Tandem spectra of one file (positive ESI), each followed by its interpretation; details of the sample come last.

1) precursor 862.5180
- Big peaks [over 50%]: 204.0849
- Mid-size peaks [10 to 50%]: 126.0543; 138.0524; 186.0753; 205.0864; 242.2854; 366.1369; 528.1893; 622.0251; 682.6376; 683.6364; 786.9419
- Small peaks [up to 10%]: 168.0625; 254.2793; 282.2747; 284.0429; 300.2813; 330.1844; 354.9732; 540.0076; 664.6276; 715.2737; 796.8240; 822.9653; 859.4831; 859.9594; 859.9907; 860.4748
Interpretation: Composition C43H76NO16+; not identified further. RT 359 s.

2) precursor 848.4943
- Big peaks [over 50%]: 204.0874 [C8H14NO5+]
- Mid-size peaks [10 to 50%]: 168.0686; 185.0078 [C7H5O6+]; 186.0734; 205.0889; 237.0270; 264.2658; 282.2791 [C18H36NO+]; 300.2694 [C21H34N+]; 366.1392 [C14H24NO10+]; 512.1982; 521.7419; 620.5700; 656.6304; 657.6225; 846.4620; 846.9642
- Small peaks [up to 10%]: 138.0543 [C7H8NO2+]; 145.0473; 191.0347 [C10H7O4+]; 222.9545; 279.0478; 376.2723 [C19H38NO6+]; 518.2056 [C26H32NO10+]; 546.2537; 569.2278; 739.2382; 777.4484
Interpretation: Best ion formula, uncertain: C49H70NO11+. Estimated probability 0.54. RT 364 s.

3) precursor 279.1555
- Big peaks [over 50%]: 149.0221 [C6H6NaO3+ (loss of C8H18O)]
- Mid-size peaks [10 to 50%]: 245.2245
- Small peaks [up to 10%]: 80.9505; 127.1121 [C8H15O+ (loss of C6H9NaO3)]; 150.0226; 161.9635; 162.9977; 205.0834 [C10H14NaO3+ (loss of C4H10O)]; 207.0554; 214.9121; 219.0560; 222.1143; 252.9423; 254.0179; 255.9909; 258.9071; 268.1666; 269.1090
Interpretation: Best ion formula, uncertain: C14H24NaO4+. This scan alone may not settle the call. Estimated probability 0.68. RT 365 s.

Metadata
Acquired on: impact
Study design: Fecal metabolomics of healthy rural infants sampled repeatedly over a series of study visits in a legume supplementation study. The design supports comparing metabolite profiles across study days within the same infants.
Sample: method: C18 reverse phase, ESI positive, Maxis Impact HD; run type: blank
Data set: Malawi Legume Study
Tags: Stool, metabolomics
